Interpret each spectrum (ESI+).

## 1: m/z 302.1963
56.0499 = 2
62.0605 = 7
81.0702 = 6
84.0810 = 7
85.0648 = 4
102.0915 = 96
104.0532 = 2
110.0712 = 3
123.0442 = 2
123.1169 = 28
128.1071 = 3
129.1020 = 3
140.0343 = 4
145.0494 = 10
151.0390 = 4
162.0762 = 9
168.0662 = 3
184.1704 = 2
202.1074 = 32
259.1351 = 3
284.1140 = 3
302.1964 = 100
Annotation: [M+H]+ of C15H27NO5; a weak lead is CC1(C)CC(OC(=O)CCC(=O)O)CC(C)(C)N1CCO or something close to it. Confidence 0.50. Elutes at 32 s.
Candidates for C15H27NO5 [M+H]+, with the chance of each: 0.30 CC1(C)CC(O)CC(C)(C)N1CCOC(=O)CCC(=O)O | 0.30 CC1(C)CC(OC(=O)CCC(=O)O)CC(C)(C)N1CCO | 0.40 other
Peak assignments: 302.1964 precursor | 202.1074 C9H16NO4+ loss of C6H12O | 162.0762 C6H12NO4+ loss of C9H16O | 145.0494 C6H9O4+ loss of C9H19NO | 140.0343 C6H6NO3+ loss of C9H22O2 | 123.1169 C9H15+ loss of C6H13NO5 | 102.0915 C5H12NO+ | 85.0648 C5H9O+ | 84.0810 C5H10N+ | 81.0702 C6H9+ | 62.0605 C2H8NO+

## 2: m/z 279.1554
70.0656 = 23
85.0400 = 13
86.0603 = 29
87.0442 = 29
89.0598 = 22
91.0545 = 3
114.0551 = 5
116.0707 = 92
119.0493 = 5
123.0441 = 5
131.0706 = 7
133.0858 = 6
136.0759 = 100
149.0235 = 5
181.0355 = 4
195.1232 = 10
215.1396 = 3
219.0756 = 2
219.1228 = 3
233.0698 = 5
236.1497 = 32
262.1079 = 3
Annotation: Best ion formula, uncertain: C11H23N2O6+. Likely class: Carboxylic acids and derivatives. Confidence 0.82. Elutes at 31 s.
Peak assignments: 236.1497 C10H22NO5+ loss of HNCO | 195.1232 C8H19O5+ loss of C3H4N2O | 149.0235 C8H5O3+ loss of C3H18N2O3 | 136.0759 C8H10NO+ loss of C3H13NO5 | 133.0858 C6H13O3+ loss of C5H10N2O3 | 131.0706 C6H11O3+ loss of C5H12N2O3 | 123.0441 C7H7O2+ loss of C4H16N2O4 | 119.0493 C8H7O+ loss of C3H16N2O5 | 116.0707 C5H10NO2+ loss of C6H13NO4 | 114.0551 C5H8NO2+ loss of C6H15NO4 | 89.0598 C4H9O2+ loss of C7H14N2O4 | 87.0442 C4H7O2+ loss of C7H16N2O4 | 86.0603 C4H8NO+ loss of C7H15NO5 | 85.0400 C3H5N2O+ loss of C8H18O5 | 70.0656 C4H8N+

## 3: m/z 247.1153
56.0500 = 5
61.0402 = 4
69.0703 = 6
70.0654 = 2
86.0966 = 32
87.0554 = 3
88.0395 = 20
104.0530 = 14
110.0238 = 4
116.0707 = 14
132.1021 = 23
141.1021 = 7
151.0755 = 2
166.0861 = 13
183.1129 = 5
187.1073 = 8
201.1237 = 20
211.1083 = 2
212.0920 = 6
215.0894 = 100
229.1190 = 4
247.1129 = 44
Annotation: Precursor loses CH4O to 215.0894. Small ions: 141.1021 C7H13N2O+, 116.0707 C5H10NO2+, 88.0395 C3H6NO2+, 86.0966 C5H12N+, 69.0703 C5H9+. Elutes at 34 s.

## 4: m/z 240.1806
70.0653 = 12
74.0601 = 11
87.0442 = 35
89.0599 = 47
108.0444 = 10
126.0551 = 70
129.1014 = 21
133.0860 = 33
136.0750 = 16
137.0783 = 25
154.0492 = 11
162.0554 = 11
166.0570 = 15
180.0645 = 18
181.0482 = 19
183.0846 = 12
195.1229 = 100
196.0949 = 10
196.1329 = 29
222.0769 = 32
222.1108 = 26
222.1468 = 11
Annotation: The ion is C10H26NO5+. A better scan would help confirm this. Elutes at 30 s.

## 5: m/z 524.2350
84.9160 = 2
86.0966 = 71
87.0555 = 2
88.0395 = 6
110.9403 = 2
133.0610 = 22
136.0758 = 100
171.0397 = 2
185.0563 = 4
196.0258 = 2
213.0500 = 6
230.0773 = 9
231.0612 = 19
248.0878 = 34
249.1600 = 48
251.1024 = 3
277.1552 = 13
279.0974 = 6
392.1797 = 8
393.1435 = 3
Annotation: Likely formula C23H33N5O9 ([M+H]+, ion C23H34N5O9+). Likely class: Polypeptides. Confidence 1.00. Elutes at 33 s.
Candidates for C23H33N5O9 [M+H]+, with the chance of each: 0.07 CCC(C)C(N)C(=O)NC(Cc1ccc(O)cc1)C(=O)NC(CC(=O)O)C(=O)NC(CC(N)=O)C(=O)O (in silico) | 0.06 CC(C)CC(N)C(=O)NC(Cc1ccc(O)cc1)C(=O)NC(CC(=O)O)C(=O)NC(CC(N)=O)C(=O)O (in silico) | 0.87 other
Peak assignments: 279.0974 C13H15N2O5+ | 277.1552 C15H21N2O3+ | 249.1600 C14H21N2O2+ | 248.0878 C8H14N3O6+ | 231.0612 C8H11N2O6+ | 230.0773 C8H12N3O5+ | 213.0500 C8H9N2O5+ | 185.0563 C7H9N2O4+ | 136.0758 C8H10NO+ | 133.0610 C4H9N2O3+ | 88.0395 C3H6NO2+ | 86.0966 C5H12N+

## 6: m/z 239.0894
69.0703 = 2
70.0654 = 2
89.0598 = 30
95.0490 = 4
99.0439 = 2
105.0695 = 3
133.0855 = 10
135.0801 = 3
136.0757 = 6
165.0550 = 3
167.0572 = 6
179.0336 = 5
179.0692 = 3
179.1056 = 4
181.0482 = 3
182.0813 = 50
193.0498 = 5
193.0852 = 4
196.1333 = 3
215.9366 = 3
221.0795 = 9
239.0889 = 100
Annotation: Best ion formula, uncertain: C10H16NaO5+. The call may need more than this one scan. Elutes at 37 s.

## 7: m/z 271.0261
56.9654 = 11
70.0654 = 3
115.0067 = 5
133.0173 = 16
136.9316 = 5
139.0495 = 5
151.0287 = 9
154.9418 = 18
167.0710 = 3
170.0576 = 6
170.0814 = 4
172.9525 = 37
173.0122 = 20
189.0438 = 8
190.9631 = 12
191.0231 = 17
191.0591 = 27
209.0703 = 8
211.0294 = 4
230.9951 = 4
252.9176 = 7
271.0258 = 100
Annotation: Precursor loses HPO3 to 191.0591. Small ions: 167.0710 C9H11O3+, 70.0654 C4H8N+. Elutes at 31 s.

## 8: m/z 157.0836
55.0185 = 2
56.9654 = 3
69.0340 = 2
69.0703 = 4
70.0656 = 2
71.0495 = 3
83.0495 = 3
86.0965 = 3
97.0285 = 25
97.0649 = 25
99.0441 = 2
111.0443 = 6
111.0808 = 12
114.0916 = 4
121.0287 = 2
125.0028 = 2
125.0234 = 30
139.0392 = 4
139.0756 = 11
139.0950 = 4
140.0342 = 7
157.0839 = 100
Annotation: Small ions: 111.0443 C6H7O2+, 99.0441 C5H7O2+, 97.0285 C5H5O2+, 83.0495 C5H7O+. Elutes at 30 s.

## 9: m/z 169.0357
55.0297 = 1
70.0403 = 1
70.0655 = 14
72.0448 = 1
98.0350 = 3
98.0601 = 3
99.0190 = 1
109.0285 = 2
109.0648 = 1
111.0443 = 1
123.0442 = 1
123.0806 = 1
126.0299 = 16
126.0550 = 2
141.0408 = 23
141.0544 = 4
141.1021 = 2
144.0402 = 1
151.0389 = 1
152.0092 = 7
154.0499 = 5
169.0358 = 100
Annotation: [M+H]+ of C5H4N4O3; probably Uric acid, O=c1[nH]c(=O)c2[nH]c(O)nc2[nH]1 or a near isomer. A better scan would help confirm this. Confidence 0.72. Elutes at 29 s.
Candidates for C5H4N4O3 [M+H]+, with the chance of each: 0.44 Uric acid, O=c1[nH]c(=O)c2[nH]c(O)nc2[nH]1 | 0.10 7-oxido-3,7-dihydropurin-7-ium-2,6-dione, O=c1[nH]c2c(c(=O)[nH]1)[NH+]([O-])C=N2 | 0.05 3-hydroxy-7,9-dihydropurine-2,8-dione, O=c1[nH]c2cnc(=O)n(O)c2[nH]1 | 0.05 2,4-dihydro-1H-pyrazolo[4,3-d]pyrimidine-3,5,7-trione, O=c1[nH]c(=O)c2[nH][nH]c(=O)c2[nH]1 | 0.36 other
Peak assignments: 169.0358 precursor | 141.0408 C4H5N4O2+ loss of CO | 126.0299 C4H4N3O2+ loss of HNCO | 99.0190 C3H3N2O2+ loss of C2H2N2O | 98.0350 C3H4N3O+ loss of C2HNO2

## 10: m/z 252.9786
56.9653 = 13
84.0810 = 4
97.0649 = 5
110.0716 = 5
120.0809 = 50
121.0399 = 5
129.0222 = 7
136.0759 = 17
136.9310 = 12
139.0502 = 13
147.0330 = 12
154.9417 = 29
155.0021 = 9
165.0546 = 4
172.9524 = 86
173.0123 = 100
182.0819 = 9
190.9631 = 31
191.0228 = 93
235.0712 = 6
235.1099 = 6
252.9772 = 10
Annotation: Likely metal adduct ion. Confidence 0.63. Elutes at 28 s.

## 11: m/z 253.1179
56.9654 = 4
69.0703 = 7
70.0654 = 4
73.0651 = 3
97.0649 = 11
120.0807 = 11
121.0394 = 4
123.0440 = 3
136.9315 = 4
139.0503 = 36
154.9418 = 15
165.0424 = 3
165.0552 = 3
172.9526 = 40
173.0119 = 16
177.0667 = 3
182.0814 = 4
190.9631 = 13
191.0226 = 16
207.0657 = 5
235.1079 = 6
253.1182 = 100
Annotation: Best ion formula, uncertain: C12H17N2O4+. A better scan would help confirm this. Elutes at 32 s.

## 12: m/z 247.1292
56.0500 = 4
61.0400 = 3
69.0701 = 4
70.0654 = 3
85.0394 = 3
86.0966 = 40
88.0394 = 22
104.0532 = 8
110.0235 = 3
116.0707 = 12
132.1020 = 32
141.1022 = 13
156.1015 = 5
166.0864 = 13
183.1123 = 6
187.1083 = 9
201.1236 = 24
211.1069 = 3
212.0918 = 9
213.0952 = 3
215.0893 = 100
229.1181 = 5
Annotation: Likely formula C10H18N2O5 ([M+H]+, ion C10H19N2O5+). Likely class: Carboxylic acids and derivatives. Confidence 0.99. Elutes at 35 s.
Candidates for C10H18N2O5 [M+H]+, with the chance of each: 0.16 Asp-Ile, CCC(C)C(NC(=O)C(N)CC(=O)O)C(=O)O | 0.10 aspartylleucine, CC(C)CC(NC(=O)C(N)CC(=O)O)C(=O)O | 0.74 other
Peak assignments: 229.1181 C10H17N2O4+ loss of H2O | 212.0918 C10H14NO4+ loss of H2O + NH3 | 201.1236 C9H17N2O3+ loss of CH2O2 | 187.1083 C8H15N2O3+ loss of C2H4O2 | 183.1123 C9H15N2O2+ loss of CH2O2 + H2O | 166.0864 C9H12NO2+ loss of CH7NO3 | 156.1015 C8H14NO2+ loss of C2H5NO3 | 141.1022 C7H13N2O+ loss of C3H6O4 | 132.1020 C6H14NO2+ loss of C4H5NO3 | 116.0707 C5H10NO2+ loss of C5H9NO3 | 88.0394 C3H6NO2+ loss of C7H13NO3 | 86.0966 C5H12N+ loss of C5H7NO5

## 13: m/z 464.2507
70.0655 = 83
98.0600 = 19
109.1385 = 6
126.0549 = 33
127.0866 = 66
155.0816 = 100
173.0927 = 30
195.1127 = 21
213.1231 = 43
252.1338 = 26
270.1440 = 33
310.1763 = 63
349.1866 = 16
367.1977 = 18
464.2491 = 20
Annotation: [M+H]+ of C22H33N5O6; probably NCC(=O)N1CCCC1C(=O)N1CCCC1C(=O)N1CCCC1C(=O)N1CCCC1C(=O)O or a near isomer. Likely class: Polypeptides. Confidence 0.74. Elutes at 29 s.
Candidates for C22H33N5O6 [M+H]+, with the chance of each: 0.74 NCC(=O)N1CCCC1C(=O)N1CCCC1C(=O)N1CCCC1C(=O)N1CCCC1C(=O)O | 0.26 other
Peak assignments: 464.2491 precursor | 367.1977 C17H27N4O5+ loss of C5H7NO | 349.1866 C17H25N4O4+ loss of C5H9NO2 | 310.1763 C15H24N3O4+ loss of C7H10N2O2 | 270.1440 C12H20N3O4+ loss of C10H14N2O2 | 252.1338 C12H18N3O3+ | 213.1231 C10H17N2O3+ | 195.1127 C10H15N2O2+ | 173.0927 C7H13N2O3+ | 155.0816 C7H11N2O2+ | 127.0866 C6H11N2O+ | 126.0549 C6H8NO2+ | 98.0600 C5H8NO+ | 70.0655 C4H8N+

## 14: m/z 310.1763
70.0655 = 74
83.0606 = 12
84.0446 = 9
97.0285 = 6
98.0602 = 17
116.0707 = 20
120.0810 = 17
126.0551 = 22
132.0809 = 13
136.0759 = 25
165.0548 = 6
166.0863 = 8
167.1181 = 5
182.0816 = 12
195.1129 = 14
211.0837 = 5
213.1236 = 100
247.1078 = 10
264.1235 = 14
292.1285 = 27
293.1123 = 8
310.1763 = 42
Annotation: [M+H]+ of C15H23N3O4; probably Pro-Pro-Pro, O=C(O)C1CCCN1C(=O)C1CCCN1C(=O)C1CCCN1 or a near isomer. Likely class: Polypeptides. Confidence 0.73. Elutes at 27 s.
Candidates for C15H23N3O4 [M+H]+, with the chance of each: 0.73 Pro-Pro-Pro, O=C(O)C1CCCN1C(=O)C1CCCN1C(=O)C1CCCN1 | 0.27 other
Peak assignments: 310.1763 precursor | 264.1235 C14H18NO4+ loss of CH6N2 | 247.1078 C13H15N2O3+ loss of C2H9NO | 213.1236 C10H17N2O3+ loss of C5H7NO | 195.1129 C10H15N2O2+ loss of C5H9NO2 | 182.0816 C9H12NO3+ loss of C6H12N2O | 167.1181 C9H15N2O+ loss of C6H9NO3 | 166.0863 C9H12NO2+ loss of C6H12N2O2 | 165.0548 C9H9O3+ loss of C6H15N3O | 136.0759 C8H10NO+ loss of C7H14N2O3 | 132.0809 C9H10N+ loss of C6H14N2O4 | 126.0551 C6H8NO2+ loss of C9H16N2O2 | 120.0810 C8H10N+ loss of C7H14N2O4 | 116.0707 C5H10NO2+ loss of C10H14N2O2 | 98.0602 C5H8NO+ | 97.0285 C5H5O2+ | 84.0446 C4H6NO+ | 83.0606 C4H7N2+ | 70.0655 C4H8N+

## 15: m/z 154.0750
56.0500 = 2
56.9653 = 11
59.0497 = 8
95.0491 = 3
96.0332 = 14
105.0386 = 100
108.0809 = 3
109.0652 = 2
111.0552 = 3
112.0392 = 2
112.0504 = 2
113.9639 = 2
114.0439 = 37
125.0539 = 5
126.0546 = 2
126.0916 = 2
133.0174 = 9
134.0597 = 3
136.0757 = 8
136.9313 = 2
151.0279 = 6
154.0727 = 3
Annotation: Small ions: 59.0497 C3H7O+. Elutes at 35 s.

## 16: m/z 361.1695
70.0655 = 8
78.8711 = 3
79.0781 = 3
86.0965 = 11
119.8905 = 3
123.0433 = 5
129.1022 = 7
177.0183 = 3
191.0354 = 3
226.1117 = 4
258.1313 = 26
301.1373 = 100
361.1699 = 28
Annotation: Ranked ion formulas (unconfirmed): C18H25N4O2S+, score 0.54. If right, neutral C18H24N4O2S, [M+H]+. Under C18H25N4O2S+: fragment formulas: 301.1373 C17H21N2OS+, 258.1313 C16H20NS+, 129.1022 C6H13N2O+, 123.0433 C7H7O2+, 86.0965 C5H12N+, 70.0655 C4H8N+. Elutes at 34 s.

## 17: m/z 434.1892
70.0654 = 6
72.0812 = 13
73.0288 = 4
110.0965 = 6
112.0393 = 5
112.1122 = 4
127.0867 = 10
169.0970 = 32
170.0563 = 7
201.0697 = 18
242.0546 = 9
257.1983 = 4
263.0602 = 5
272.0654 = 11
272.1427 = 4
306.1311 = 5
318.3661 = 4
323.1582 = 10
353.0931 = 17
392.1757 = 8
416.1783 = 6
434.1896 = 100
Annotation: Best ion formula, uncertain: C17H32N5O4S2+. Confidence 0.64. Elutes at 27 s.
Peak assignments: 434.1896 precursor | 416.1783 C17H30N5O3S2+ loss of H2O | 323.1582 C12H27N4O2S2+ loss of C5H5NO2 | 306.1311 C12H24N3O2S2+ loss of C5H8N2O2 | 272.1427 C12H22N3O2S+ loss of C5H10N2O2S | 272.0654 C11H16N2O2S2+• | 242.0546 C10H14N2OS2+• | 170.0563 C6H8N3O3+ | 169.0970 C8H13N2O2+ | 127.0867 C6H11N2O+ | 112.1122 C7H14N+ | 112.0393 C5H6NO2+ | 110.0965 C7H12N+ | 73.0288 C3H5O2+ | 72.0812 C4H10N+ | 70.0654 C4H8N+

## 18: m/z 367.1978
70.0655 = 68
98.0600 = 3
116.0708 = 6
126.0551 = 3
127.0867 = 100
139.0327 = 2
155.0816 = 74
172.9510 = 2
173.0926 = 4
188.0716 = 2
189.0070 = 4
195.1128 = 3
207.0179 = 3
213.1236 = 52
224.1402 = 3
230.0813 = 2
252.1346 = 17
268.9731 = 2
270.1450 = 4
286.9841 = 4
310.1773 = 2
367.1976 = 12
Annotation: [M+H]+ of C17H26N4O5; a weak lead is NCC(=O)N1CCCC1C(=O)N1CCCC1C(=O)N1CCCC1C(=O)O or something close to it. Likely class: Polypeptides. Confidence 0.65. Elutes at 26 s.
Candidates for C17H26N4O5 [M+H]+, with the chance of each: 0.65 NCC(=O)N1CCCC1C(=O)N1CCCC1C(=O)N1CCCC1C(=O)O | 0.35 other
Peak assignments: 367.1976 precursor | 252.1346 C12H18N3O3+ loss of C5H9NO2 | 213.1236 C10H17N2O3+ loss of C7H10N2O2 | 173.0926 C7H13N2O3+ loss of C10H14N2O2 | 155.0816 C7H11N2O2+ | 127.0867 C6H11N2O+ | 116.0708 C5H10NO2+ | 70.0655 C4H8N+

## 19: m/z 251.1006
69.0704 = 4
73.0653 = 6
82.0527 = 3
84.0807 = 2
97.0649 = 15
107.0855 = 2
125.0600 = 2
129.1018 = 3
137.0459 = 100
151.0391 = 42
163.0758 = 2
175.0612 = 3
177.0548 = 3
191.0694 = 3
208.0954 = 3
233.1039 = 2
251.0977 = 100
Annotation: Small ions: 97.0649 C6H9O+, 73.0653 C4H9O+. Elutes at 38 s.

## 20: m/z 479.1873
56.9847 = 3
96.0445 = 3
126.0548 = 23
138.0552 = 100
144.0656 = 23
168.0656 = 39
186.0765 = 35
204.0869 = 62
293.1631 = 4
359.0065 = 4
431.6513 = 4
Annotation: [M+H-H2O]+ of C19H32N2O13; probably (NAG)(NAM)-None, CC(=O)NC1C(OC2C(CO)OC(O)C(NC(C)=O)C2OC(C)C(=O)O)OC(CO)C(O)C1O or a near isomer. Likely class: Organooxygen compounds. Confidence 0.82. Elutes at 31 s.
Candidates, with the chance of each: 0.48 (NAG)(NAM)-None, CC(=O)NC1C(OC2C(CO)OC(O)C(NC(C)=O)C2OC(C)C(=O)O)OC(CO)C(O)C1O as [M+H-H2O]+ | 0.07 (NAG)(anNAM)-None, CC(=O)NC1C(OC2C3COC(O3)C(NC(C)=O)C2OC(C)C(=O)O)OC(CO)C(O)C1O as [M+H]+ | 0.07 beta-MurNAc-(1->4)-GlcpNAc, CC(=O)NC1C(O)OC(CO)C(OC2OC(CO)C(O)C(OC(C)C(=O)O)C2NC(C)=O)C1O as [M+H-H2O]+ | 0.03 CC(=O)NC1C(OC(=O)C(C)OC2C(O)C(CO)OC(O)C2NC(C)=O)OC(CO)C(O)C1O as [M+H-H2O]+ | 0.35 other
Peak assignments: 204.0869 C8H14NO5+ | 186.0765 C8H12NO4+ | 168.0656 C8H10NO3+ | 144.0656 C6H10NO3+ | 138.0552 C7H8NO2+ | 126.0548 C6H8NO2+

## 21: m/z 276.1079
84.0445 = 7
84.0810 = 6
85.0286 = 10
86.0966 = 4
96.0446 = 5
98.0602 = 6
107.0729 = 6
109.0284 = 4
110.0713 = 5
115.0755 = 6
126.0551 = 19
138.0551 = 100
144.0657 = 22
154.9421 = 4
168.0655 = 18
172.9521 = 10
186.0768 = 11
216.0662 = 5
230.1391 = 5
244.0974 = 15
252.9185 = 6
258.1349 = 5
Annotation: [M+H-H2O]+ of C11H19NO8; a weak lead is N-Acetylmuramic Acid, CC(=O)NC1C(O)OC(CO)C(O)C1OC(C)C(=O)O or something close to it. Confidence 0.60. Elutes at 30 s.
Candidates, with the chance of each: 0.41 N-Acetylmuramic Acid, CC(=O)NC1C(O)OC(CO)C(O)C1OC(C)C(=O)O as [M+H-H2O]+ | 0.19 CC(O)=NC1C2OCC(O2)C(O)C1OC(C)C(=O)O as [M+H]+ | 0.06 C=CC(=O)N(C(C)=O)C1C(O)OC(CO)C(O)C1O as [M+H]+ | 0.03 CC(=O)N(C(=O)C(C)O)C1C(O)OC(CO)C(O)C1O as [M+H-H2O]+ (in silico) | 0.31 other
Peak assignments: 186.0768 C8H12NO4+ loss of C3H6O3 | 168.0655 C8H10NO3+ loss of C3H8O4 | 144.0657 C6H10NO3+ loss of C5H8O4 | 138.0551 C7H8NO2+ loss of C4H10O5 | 126.0551 C6H8NO2+ loss of C5H10O5 | 115.0755 C6H11O2+ loss of C5H7NO5 | 98.0602 C5H8NO+ loss of C6H10O6 | 96.0446 C5H6NO+ loss of C6H12O6 | 86.0966 C5H12N+ loss of C6H6O7 | 85.0286 C4H5O2+ loss of C7H13NO5 | 84.0810 C5H10N+ loss of C6H8O7 | 84.0445 C4H6NO+ loss of C7H12O6

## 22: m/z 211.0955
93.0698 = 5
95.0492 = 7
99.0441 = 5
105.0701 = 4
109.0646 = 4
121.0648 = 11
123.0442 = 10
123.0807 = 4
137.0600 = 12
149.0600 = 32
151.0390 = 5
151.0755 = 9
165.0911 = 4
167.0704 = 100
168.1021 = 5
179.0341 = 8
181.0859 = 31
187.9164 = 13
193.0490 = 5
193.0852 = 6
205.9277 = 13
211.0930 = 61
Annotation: Precursor loses CH2O to 181.0859. Small ions: 137.0600 C8H9O2+, 123.0442 C7H7O2+, 121.0648 C8H9O+, 99.0441 C5H7O2+, 95.0492 C6H7O+, 93.0698 C7H9+. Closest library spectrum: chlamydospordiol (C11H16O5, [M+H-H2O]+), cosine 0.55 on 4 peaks; too weak to name it. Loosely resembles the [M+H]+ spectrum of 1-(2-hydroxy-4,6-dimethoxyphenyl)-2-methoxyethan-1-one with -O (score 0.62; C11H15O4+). Elutes at 37 s.

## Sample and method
Organism: Homo sapiens
Acquired on: Q Exactive
Extract: methanol-water (4:1)
Method: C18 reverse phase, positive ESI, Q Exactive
Time: day 20
Treatment: bacteriophage therapy with antibiotics
Material: saliva swab
Clinical group: Staphylococcus aureus device infection
Project: Bacteriophage
